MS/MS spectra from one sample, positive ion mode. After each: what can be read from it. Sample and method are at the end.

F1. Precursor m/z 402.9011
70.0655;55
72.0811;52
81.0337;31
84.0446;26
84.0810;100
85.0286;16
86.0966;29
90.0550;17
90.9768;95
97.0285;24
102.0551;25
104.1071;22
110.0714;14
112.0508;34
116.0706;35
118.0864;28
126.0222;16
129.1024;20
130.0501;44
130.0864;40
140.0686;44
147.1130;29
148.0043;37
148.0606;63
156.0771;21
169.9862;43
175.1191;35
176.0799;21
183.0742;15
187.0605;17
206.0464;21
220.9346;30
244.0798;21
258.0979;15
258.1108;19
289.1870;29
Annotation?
Likely inorganic or metal-containing ion. This scan alone may not settle the call. Retention time: 15 s.

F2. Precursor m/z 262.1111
70.0655;6 = C4H8N+
84.0809;6 = C5H10N+
85.0285;5 = C4H5O2+
86.0602;7 = C4H8NO+
86.0965;4
87.0441;4 = C4H7O2+
88.1122;12 = C5H14N+
98.0601;5 = C5H8NO+
100.0758;11 = C5H10NO+
101.0599;7 = C5H9O2+
110.0600;4 = C6H8NO+
112.0757;4 = C6H10NO+
118.0862;5 = C5H12NO2+
124.0756;5 = C7H10NO+
126.0916;6 = C7H12NO+
127.0868;15
128.0708;8 = C6H10NO2+
136.0758;5 = C8H10NO+
137.0233;5 = C7H5O3+
144.1022;21 = C7H14NO2+
144.1383;4
146.0270;5 = C5H8NO2S+
164.0708;16 = C9H10NO2+ (C2H10O2S lost)
172.0970;43 = C8H14NO3+ (C3H6OS lost)
181.0974;8
182.0815;14 = C9H12NO3+ (C2H8OS lost)
190.0091;8
199.1078;7
200.0919;100 = C9H14NO4+ (C2H6S lost)
201.0949;6
217.1183;5
218.0481;4 = C8H12NO4S+ (C3H8 lost)
218.1028;10
244.1005;9 = C11H18NO3S+ (H2O lost)
246.0435;22
262.1107;65 = C11H20NO4S+ precursor
Annotation?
Best ion formula, uncertain: C11H20NO4S+. This spectrum alone may not be enough to confirm it. Retention time: 25 s.

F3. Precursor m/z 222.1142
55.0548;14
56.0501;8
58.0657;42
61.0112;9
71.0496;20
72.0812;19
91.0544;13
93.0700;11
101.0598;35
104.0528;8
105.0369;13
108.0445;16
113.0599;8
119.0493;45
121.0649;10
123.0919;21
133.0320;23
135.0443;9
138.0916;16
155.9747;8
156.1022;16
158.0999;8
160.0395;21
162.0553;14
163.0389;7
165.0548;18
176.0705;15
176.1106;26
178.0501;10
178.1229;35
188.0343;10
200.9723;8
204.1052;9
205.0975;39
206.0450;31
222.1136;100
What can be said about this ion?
By mass alone: 156.1022 C8H14NO2+, 138.0916 C8H12NO+, 121.0649 C8H9O+, 113.0599 C6H9O2+, 108.0445 C6H6NO+, 101.0598 C5H9O2+, 93.0700 C7H9+, 91.0544 C7H7+, 72.0812 C4H10N+, 71.0496 C4H7O+, 58.0657 C3H8N+. Possible markers: 91.0544 (benzyl or tropylium). Retention time: 26 s.

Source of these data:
Sample origin: Mus musculus
Instrument: Q Exactive
Preparation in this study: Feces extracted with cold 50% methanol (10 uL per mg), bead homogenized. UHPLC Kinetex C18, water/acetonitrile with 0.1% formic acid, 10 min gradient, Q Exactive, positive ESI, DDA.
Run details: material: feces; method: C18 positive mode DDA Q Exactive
Project: Maternal Infant Mouse Antibiotics
